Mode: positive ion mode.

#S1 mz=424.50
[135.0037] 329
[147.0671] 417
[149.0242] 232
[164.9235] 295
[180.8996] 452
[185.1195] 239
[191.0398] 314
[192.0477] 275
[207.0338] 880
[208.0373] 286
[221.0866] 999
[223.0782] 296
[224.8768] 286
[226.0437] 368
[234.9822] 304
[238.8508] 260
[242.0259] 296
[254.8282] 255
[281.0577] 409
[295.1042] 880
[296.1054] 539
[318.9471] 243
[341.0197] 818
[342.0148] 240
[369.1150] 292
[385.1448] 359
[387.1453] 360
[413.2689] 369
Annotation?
Reads as siloxane background ion. This scan alone may not settle the call. Estimated probability 0.93. RT 3.2 min.

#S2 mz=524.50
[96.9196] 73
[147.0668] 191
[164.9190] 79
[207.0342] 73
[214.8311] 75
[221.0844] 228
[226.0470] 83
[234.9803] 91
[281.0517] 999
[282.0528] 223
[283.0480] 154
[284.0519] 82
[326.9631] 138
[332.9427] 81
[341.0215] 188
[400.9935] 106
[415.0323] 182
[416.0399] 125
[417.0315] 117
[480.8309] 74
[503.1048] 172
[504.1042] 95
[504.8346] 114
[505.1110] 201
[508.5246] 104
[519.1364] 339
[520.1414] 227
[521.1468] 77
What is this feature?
Reads as siloxane background ion. Estimated probability 0.95. RT 3.2 min.

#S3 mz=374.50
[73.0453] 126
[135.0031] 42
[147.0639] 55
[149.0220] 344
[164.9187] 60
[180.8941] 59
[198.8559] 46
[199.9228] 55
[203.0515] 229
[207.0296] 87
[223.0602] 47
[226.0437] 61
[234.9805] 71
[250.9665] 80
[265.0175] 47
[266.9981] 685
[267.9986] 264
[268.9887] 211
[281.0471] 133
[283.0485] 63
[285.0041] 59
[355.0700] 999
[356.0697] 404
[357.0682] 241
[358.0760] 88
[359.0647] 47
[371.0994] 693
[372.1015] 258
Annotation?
Reads as siloxane background ion. Estimated probability 0.95. RT 3.2 min.

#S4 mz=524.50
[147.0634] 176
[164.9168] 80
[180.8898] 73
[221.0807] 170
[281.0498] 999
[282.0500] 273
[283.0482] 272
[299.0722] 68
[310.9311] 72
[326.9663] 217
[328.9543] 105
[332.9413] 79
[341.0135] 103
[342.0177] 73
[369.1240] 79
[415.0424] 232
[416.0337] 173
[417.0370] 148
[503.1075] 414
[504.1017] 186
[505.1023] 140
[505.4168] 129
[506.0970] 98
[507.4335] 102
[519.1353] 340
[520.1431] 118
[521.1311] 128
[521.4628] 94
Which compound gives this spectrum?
Reads as siloxane background ion. Estimated probability 0.95. RT 3.2 min.

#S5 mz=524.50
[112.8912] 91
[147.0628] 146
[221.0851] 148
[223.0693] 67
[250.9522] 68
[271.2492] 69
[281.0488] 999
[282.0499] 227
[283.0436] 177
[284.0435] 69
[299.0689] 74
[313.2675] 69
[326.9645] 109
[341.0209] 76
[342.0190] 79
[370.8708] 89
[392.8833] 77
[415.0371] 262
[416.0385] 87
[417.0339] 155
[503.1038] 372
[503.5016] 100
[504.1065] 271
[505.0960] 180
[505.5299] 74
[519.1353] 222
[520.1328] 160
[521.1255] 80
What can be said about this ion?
Reads as siloxane background ion. Estimated probability 0.95. RT 3.2 min.

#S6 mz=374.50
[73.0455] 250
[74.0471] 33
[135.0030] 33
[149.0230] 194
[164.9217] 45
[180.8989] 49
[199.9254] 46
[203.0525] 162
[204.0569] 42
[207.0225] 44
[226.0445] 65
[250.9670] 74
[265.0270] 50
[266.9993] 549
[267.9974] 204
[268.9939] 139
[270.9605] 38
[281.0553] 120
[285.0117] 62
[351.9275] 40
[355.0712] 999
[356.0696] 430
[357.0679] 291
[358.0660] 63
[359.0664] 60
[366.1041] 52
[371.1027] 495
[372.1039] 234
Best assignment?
Reads as siloxane background ion. This scan alone may not settle the call. Estimated probability 0.93. RT 3.2 min.

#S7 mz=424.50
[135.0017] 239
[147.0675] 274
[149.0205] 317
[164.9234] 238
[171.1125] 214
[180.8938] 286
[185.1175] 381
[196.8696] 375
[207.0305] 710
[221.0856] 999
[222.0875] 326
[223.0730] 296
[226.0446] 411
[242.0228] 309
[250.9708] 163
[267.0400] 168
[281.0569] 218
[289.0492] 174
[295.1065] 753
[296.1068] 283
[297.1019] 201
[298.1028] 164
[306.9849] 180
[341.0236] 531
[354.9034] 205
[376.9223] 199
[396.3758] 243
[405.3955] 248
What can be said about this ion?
Reads as siloxane background ion. This scan alone may not settle the call. Estimated probability 0.93. RT 3.2 min.

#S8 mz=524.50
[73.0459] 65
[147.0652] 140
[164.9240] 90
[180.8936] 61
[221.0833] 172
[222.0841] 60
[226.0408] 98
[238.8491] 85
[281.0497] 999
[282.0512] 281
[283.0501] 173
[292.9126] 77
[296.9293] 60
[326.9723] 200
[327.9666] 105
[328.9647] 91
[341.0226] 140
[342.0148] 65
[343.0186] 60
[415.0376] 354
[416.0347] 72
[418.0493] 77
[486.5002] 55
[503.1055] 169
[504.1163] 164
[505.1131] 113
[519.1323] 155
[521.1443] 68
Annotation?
Reads as siloxane background ion. Estimated probability 0.95. RT 3.2 min.

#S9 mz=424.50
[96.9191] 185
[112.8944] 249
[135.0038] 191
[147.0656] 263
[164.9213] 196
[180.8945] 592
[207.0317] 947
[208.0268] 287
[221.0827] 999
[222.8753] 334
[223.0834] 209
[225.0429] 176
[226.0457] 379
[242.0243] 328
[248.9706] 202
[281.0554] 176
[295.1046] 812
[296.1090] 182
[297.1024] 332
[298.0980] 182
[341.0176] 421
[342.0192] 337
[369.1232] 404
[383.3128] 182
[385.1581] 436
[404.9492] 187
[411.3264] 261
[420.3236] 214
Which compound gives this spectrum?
Reads as siloxane background ion. This scan alone may not settle the call. Estimated probability 0.93. RT 3.2 min.

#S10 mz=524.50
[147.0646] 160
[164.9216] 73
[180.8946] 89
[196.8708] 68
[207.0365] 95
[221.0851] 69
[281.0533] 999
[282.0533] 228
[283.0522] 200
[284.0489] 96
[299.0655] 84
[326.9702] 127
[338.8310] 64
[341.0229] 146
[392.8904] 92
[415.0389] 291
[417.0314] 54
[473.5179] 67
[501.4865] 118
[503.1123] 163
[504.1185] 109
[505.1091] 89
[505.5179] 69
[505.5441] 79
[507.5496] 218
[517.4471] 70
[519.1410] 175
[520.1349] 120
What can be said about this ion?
Reads as siloxane background ion. Estimated probability 0.95. RT 3.2 min.

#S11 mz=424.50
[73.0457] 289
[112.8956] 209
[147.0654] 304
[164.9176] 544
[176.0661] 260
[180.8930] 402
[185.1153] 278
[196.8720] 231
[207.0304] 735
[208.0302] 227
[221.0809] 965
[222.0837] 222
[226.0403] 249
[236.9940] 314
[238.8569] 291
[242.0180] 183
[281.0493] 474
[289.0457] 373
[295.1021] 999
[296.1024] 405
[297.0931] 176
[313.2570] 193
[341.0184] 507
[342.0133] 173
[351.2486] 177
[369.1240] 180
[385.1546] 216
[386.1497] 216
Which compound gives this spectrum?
Reads as siloxane background ion. This scan alone may not settle the call. Estimated probability 0.93. RT 3.2 min.

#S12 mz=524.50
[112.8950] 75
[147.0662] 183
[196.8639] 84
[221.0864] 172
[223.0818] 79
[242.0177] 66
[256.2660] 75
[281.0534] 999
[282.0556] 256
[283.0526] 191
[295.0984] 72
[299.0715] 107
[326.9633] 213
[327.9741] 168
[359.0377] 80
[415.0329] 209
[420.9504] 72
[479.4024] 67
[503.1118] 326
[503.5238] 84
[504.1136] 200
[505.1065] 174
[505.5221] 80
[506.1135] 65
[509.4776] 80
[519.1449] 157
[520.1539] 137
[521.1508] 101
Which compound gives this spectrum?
Reads as siloxane background ion. This scan alone may not settle the call. Estimated probability 0.93. RT 3.2 min.

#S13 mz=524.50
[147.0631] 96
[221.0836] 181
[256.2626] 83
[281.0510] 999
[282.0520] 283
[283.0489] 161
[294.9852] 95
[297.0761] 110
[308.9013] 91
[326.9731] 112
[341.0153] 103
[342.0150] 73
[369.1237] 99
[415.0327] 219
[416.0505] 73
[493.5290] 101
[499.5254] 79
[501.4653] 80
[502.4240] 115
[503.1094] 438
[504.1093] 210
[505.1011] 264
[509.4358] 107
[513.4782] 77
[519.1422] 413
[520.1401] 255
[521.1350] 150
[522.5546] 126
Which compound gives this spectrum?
Reads as siloxane background ion. Estimated probability 0.95. RT 3.3 min.

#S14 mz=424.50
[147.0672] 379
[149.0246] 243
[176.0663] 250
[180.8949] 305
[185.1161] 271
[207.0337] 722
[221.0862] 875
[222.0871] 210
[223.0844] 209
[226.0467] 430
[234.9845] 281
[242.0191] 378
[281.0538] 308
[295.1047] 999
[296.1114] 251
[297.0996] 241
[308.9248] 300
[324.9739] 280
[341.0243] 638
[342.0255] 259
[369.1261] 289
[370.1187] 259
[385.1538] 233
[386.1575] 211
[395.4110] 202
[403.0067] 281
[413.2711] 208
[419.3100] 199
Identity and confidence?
Reads as siloxane background ion. This scan alone may not settle the call. Estimated probability 0.93. RT 3.3 min.

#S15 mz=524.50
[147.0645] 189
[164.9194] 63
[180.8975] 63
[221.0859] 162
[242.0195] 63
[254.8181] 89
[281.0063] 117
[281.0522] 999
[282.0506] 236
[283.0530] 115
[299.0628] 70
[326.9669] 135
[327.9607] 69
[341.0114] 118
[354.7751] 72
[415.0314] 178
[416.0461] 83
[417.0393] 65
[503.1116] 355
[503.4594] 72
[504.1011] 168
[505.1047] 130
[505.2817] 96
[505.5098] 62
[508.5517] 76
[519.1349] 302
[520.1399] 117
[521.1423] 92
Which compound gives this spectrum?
Reads as siloxane background ion. Estimated probability 0.95. RT 3.3 min.

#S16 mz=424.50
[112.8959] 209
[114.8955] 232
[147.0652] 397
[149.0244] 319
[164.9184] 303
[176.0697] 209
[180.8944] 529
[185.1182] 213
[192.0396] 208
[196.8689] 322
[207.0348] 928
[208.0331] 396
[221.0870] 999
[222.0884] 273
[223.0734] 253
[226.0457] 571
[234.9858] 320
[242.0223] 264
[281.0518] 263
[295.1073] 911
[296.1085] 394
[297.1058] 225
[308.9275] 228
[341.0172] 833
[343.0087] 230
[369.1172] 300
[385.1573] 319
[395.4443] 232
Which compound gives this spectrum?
Reads as siloxane background ion. This scan alone may not settle the call. Estimated probability 0.93. RT 3.3 min.

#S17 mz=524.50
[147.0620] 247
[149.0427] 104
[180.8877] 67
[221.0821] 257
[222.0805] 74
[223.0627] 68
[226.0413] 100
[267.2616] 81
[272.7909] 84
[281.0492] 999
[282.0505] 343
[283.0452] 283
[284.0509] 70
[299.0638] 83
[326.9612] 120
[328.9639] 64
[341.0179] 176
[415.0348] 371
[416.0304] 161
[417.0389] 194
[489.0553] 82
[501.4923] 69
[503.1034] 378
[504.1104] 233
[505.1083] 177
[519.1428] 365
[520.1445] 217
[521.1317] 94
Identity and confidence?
Reads as siloxane background ion. Estimated probability 0.95. RT 3.3 min.

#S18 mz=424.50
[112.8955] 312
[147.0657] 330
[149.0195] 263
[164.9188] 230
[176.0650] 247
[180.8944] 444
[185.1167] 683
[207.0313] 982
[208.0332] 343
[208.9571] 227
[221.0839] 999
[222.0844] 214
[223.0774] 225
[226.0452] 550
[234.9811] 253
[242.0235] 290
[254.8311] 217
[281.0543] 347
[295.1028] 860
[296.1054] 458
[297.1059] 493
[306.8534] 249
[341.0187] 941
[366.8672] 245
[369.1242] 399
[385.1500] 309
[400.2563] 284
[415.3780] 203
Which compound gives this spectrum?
Reads as siloxane background ion. This scan alone may not settle the call. Estimated probability 0.93. RT 3.3 min.

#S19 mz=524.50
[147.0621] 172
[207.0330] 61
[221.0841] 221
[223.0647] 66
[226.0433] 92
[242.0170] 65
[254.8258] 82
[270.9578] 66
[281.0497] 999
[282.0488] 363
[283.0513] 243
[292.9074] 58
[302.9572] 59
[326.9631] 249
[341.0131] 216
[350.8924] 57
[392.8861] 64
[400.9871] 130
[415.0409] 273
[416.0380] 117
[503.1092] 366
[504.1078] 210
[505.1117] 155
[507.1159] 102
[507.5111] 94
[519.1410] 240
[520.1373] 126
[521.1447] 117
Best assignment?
Reads as siloxane background ion. Estimated probability 0.95. RT 3.3 min.

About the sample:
Organism: Homo sapiens
Acquired on: TripleTOF 5600+
Study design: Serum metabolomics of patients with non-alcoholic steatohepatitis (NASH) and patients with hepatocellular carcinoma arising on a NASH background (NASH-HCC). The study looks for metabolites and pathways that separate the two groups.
Method: SWATH positive mode
Material: serum
Clinical group: NASH with hepatocellular carcinoma
Study: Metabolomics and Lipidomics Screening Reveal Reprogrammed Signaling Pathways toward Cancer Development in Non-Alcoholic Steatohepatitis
